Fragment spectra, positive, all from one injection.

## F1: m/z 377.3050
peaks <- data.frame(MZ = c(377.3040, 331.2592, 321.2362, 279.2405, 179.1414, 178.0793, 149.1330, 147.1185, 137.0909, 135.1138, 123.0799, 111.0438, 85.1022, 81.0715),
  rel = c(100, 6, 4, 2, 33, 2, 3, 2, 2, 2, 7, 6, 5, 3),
  annotation = c("C24H41O3+ precursor", NA, NA, NA, "C12H19O+", NA, NA, NA, NA, NA, "C8H11O+", "C6H7O2+", NA, NA))
What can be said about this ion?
Ion formula probably C24H41O3+. Retention time: 727 s.

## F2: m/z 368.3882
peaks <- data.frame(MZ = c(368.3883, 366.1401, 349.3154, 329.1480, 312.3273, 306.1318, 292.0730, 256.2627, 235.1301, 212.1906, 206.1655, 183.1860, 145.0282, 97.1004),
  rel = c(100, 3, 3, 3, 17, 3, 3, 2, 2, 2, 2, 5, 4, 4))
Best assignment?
Ion formula probably C24H50NO+. The call may need more than this one scan. Retention time: 777 s.

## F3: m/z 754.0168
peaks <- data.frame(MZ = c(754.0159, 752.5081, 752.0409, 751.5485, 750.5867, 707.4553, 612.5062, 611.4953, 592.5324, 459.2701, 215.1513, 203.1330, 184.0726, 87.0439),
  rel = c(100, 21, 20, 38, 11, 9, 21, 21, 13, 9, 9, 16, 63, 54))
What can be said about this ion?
By mass alone: 87.0439 C4H7O2+. Formula: undetermined. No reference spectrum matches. Retention time: 752 s.

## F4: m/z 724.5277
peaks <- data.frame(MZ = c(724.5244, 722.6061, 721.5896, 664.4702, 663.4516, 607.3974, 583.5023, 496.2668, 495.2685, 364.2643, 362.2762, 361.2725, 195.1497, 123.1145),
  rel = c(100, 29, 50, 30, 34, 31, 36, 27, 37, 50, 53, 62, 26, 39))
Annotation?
The ion is C41H75NO7P+. A better scan would help confirm this. Retention time: 822 s.

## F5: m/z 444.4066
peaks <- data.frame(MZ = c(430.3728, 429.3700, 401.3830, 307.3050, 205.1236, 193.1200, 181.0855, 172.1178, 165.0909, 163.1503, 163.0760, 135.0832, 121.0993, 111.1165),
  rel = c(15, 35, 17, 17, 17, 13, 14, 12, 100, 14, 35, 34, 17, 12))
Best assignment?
By mass alone: 165.0909 C10H13O2+, 111.1165 C8H15+. Formula: undetermined. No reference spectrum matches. Retention time: 798 s.

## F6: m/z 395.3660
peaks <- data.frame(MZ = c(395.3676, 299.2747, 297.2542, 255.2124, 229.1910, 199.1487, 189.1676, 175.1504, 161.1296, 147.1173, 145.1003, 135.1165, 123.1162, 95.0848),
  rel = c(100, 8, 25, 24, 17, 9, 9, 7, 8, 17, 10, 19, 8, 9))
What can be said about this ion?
Ion formula probably C29H47+. Retention time: 799 s.

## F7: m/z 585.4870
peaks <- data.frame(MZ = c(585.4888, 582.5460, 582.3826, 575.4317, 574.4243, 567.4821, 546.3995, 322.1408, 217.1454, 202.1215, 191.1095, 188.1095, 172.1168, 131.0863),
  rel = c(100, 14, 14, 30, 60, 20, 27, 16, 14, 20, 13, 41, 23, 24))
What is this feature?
Ion formula probably C38H65O4+. Much of the strong signal is not assigned to this ion. Retention time: 799 s.

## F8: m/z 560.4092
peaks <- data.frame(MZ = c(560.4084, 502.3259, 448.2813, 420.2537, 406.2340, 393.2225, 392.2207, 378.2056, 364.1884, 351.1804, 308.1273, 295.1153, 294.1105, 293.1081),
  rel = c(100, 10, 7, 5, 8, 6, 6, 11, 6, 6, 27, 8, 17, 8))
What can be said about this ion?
Candidate ion formulas, none certain: C37H54NO3+ 0.48. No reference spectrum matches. Retention time: 729 s.

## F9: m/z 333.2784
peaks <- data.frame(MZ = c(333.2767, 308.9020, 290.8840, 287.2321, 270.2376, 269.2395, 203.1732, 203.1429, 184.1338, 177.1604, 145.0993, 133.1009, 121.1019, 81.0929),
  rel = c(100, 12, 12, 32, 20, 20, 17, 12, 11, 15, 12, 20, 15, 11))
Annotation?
Ion formula probably C22H37O2+. Much of the strong signal is not assigned to this ion. Retention time: 692 s.

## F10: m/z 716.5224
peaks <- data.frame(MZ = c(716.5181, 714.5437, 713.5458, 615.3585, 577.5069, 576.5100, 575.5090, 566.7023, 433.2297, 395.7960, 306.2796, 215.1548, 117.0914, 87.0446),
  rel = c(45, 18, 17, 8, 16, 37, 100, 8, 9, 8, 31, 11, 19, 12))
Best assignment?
The ion is C39H75NO8P+. Retention time: 821 s.

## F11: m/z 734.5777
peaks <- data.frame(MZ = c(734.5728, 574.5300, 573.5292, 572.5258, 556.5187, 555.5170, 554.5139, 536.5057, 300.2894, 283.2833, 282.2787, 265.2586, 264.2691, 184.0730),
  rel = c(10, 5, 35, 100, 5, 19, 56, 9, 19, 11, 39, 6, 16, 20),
  annotation = c("C40H80NO10+ precursor", NA, NA, NA, NA, NA, "C34H68NO4+", NA, "C18H38NO2+", NA, "C18H36NO+", NA, NA, "C9H12O4+•"))
Which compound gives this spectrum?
The ion is C40H80NO10+. Retention time: 708 s.

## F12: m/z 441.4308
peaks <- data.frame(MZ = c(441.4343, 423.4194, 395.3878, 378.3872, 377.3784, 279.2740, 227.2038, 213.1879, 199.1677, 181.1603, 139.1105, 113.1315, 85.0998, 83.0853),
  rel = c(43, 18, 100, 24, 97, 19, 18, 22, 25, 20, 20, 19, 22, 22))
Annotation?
Mass differences fit H2O to 423.4194, C2H6O to 395.3878. By mass alone: 113.1315 C8H17+, 83.0853 C6H11+. Formula: undetermined. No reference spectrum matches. Retention time: 818 s.

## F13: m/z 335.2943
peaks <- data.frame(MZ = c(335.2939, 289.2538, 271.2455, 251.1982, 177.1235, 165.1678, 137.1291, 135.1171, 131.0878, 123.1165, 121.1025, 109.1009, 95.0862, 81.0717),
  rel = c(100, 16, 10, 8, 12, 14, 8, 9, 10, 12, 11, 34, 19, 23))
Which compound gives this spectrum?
A weak lead: FA 20:3 ethyl ester, C22H38O2, [M+H]+. Retention time: 717 s.

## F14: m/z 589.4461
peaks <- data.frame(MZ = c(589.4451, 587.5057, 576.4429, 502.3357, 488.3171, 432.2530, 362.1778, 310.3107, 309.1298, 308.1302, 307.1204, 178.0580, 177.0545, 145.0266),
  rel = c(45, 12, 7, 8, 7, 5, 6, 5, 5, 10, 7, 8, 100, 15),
  annotation = c("C36H61O6+ precursor", NA, NA, NA, NA, NA, NA, NA, NA, NA, NA, NA, "C10H9O3+", NA))
Annotation?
Ion formula probably C36H61O6+. Likely class: Cinnamic acids and derivatives. Retention time: 817 s.

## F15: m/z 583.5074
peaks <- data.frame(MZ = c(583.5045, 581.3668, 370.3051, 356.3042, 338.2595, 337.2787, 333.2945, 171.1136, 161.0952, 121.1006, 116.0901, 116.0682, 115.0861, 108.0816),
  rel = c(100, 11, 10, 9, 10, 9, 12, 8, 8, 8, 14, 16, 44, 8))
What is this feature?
By mass alone: 121.1006 C9H13+, 115.0861 C5H11N2O+. Formula: undetermined. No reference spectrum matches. Retention time: 686 s.

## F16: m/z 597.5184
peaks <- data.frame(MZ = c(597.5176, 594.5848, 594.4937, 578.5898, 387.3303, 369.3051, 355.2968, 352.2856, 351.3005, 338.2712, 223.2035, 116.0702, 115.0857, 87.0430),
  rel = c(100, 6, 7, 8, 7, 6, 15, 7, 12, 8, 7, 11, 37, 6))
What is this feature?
Ion formula probably C35H69N2O5+. A better scan would help confirm this. Retention time: 745 s.

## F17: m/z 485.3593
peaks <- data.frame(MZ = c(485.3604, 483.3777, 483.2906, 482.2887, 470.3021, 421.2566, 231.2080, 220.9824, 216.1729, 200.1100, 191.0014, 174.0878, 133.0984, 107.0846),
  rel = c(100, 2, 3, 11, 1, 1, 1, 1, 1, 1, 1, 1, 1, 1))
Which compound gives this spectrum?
The ion is C29H50NaO4+. Another ion of the same compound would help confirm this. Retention time: 711 s.

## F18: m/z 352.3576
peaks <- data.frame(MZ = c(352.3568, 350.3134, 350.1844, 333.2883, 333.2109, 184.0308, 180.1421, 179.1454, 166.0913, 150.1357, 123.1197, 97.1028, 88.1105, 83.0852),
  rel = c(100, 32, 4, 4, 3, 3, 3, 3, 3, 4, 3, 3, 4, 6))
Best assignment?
By mass alone: 83.0852 C6H11+. Formula: undetermined. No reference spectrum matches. Retention time: 684 s.

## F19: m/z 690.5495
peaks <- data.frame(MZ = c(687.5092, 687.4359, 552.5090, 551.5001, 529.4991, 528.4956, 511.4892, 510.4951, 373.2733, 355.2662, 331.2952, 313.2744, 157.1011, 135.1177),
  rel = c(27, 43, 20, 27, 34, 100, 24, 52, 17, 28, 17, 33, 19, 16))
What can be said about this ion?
Ion formula probably C38H76NO9+. Retention time: 677 s.

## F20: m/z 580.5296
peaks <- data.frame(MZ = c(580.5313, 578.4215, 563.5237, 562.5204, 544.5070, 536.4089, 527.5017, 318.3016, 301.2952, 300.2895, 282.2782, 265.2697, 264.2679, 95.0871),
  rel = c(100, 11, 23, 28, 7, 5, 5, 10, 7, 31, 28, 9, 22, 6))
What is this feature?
Mass differences fit 2 H2O to 544.5070. Formula: undetermined. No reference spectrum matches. Retention time: 769 s.

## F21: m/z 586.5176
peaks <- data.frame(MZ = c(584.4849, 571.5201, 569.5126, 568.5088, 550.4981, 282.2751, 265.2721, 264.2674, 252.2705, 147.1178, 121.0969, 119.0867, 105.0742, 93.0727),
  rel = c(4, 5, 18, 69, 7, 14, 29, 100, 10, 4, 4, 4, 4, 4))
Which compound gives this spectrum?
Candidate ion formulas, none certain: C38H68NO3+ 0.94. Top candidate: [M+H]+ of C38H67NO3. Under C38H68NO3+: fragment formulas: 568.5088 C38H66NO2+, 550.4981 C38H64NO+, 264.2674 C18H34N+. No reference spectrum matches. Retention time: 794 s.

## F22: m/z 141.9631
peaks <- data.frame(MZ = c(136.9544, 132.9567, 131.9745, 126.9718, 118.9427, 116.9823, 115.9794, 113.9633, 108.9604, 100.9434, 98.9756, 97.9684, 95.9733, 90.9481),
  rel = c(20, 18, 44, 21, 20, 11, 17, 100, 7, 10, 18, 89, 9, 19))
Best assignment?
Likely inorganic or metal-containing ion. Retention time: 900 s.

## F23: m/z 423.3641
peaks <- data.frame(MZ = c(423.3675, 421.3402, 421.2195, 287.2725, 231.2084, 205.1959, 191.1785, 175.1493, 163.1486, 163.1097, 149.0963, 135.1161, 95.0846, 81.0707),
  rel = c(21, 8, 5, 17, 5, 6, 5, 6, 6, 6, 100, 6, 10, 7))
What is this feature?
By mass alone: 135.1161 C10H15+, 95.0846 C7H11+. Formula: undetermined. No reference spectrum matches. Retention time: 780 s.

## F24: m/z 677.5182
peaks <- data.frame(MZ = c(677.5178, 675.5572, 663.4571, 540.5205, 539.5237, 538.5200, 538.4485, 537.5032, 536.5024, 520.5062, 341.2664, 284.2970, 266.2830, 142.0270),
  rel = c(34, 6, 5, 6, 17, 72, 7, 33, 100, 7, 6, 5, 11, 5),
  annotation = c("C36H74N2O7P+ precursor", NA, NA, NA, NA, NA, NA, NA, "C34H66NO3+", "C34H66NO2+", "C20H37O4+", NA, "C18H36N+", NA))
Identity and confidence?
A weak lead: PE-Cer 34:1;O3, C36H73N2O7P, [M+H]+. Retention time: 688 s.

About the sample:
Species: Mus musculus
Acquired on: maXis
Data set: CalTech murine model autism study
